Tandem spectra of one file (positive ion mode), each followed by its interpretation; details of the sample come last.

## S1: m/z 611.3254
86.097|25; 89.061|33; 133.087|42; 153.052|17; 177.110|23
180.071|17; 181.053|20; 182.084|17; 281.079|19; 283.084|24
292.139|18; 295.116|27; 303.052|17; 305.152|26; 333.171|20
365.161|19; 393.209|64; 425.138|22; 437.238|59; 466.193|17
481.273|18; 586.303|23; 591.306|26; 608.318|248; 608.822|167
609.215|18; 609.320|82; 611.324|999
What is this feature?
Fragments with one fitting formula: 133.087 C6H13O3+, 89.061 C4H9O2+, 86.097 C5H12N+. Commonly read as 133.087 (polyethylene glycol unit), though other structures fit. No formula scored well. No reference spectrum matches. RT 232 s.

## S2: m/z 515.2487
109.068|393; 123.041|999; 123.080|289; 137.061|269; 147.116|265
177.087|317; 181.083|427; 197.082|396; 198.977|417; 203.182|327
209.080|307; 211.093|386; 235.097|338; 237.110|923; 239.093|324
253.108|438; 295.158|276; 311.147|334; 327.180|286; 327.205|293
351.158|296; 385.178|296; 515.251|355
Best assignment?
Tentative composition C21H35N6O9+. The call may need more than this one scan. Confidence 0.66. RT 426 s.
Peaks: 515.251: C21H35N6O9+ (precursor) | 385.178: C19H23N5O4+• | 211.093: C6H15N2O6+ | 177.087: C6H13N2O4+ | 147.116: C11H15+ | 123.080: C8H11O+

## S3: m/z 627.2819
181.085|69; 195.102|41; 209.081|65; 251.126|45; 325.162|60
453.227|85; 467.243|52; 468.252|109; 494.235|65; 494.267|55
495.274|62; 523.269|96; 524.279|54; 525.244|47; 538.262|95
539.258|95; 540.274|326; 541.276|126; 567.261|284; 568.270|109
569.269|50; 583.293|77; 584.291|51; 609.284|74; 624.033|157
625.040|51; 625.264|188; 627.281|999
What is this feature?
Likely formula C35H38N4O7 ([M+H]+, ion C35H39N4O7+). Confidence 0.71. RT 470 s.
Peaks: 627.281: C35H39N4O7+ (precursor) | 583.293: C34H39N4O5+ | 569.269: C34H37N2O6+ | 567.261: C33H35N4O5+ | 539.258: C33H35N2O5+ | 538.262: C34H36NO5+ | 494.235: C32H32NO4+ | 325.162: C15H23N3O5+• | 251.126: C12H17N3O3+• | 209.081: C11H13O4+ | 195.102: C11H15O3+ | 181.085: C10H13O3+
Ranked candidates for C35H38N4O7 [M+H]+: CCC1c2cc3[nH]c4c(c3C)C(=O)C(O)(C(=O)OC)c4c3nc(cc4[nH]c(cc(n2)C1C)c(C(C)=O)c4C)C(C)C3CCC(=O)O, p=0.40 | something else, p=0.60

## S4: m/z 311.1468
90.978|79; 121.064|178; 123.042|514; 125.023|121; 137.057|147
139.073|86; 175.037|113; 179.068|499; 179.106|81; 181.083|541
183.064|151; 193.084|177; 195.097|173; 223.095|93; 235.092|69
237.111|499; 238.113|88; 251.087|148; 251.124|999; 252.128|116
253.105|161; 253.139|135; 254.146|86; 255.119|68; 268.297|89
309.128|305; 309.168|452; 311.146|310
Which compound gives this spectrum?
Tentative composition C14H24NaO6+. The call may need more than this one scan. Confidence 0.68. RT 699 s.
Peaks: 311.146: C14H24NaO6+ (precursor) | 253.105: C11H18NaO5+ | 223.095: C10H16NaO4+ | 193.084: C9H14NaO3+ | 183.064: C7H12NaO4+ | 181.083: C8H14NaO3+ | 179.106: C11H15O2+ | 179.068: C8H12NaO3+ | 139.073: C6H12NaO2+ | 125.023: C6H5O3+ | 121.064: C6H10NaO+ | 90.978: C3NaO2+

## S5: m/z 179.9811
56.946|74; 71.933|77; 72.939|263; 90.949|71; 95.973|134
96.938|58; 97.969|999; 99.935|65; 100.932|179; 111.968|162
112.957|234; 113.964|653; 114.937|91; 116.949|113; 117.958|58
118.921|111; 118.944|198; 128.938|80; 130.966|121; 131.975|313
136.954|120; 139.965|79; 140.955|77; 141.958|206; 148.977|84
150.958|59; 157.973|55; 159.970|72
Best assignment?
Likely inorganic or metal-containing ion. Confidence 0.80. RT 736 s.

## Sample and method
Species: Rhinoceros unicornis
Mass spectrometer: maXis
Study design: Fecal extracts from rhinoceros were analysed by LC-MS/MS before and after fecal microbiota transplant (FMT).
Preparation in this study: Fecal samples extracted with standard methanol extraction; Bruker maXis Impact QTOF, C18 reversed-phase UHPLC, positive polarity LC-MS/MS.
This injection: extract: methanol; material: feces; method: maXis C18 UHPLC positive
Study: SD Zoo - Rhino FMT - Maxis
MassIVE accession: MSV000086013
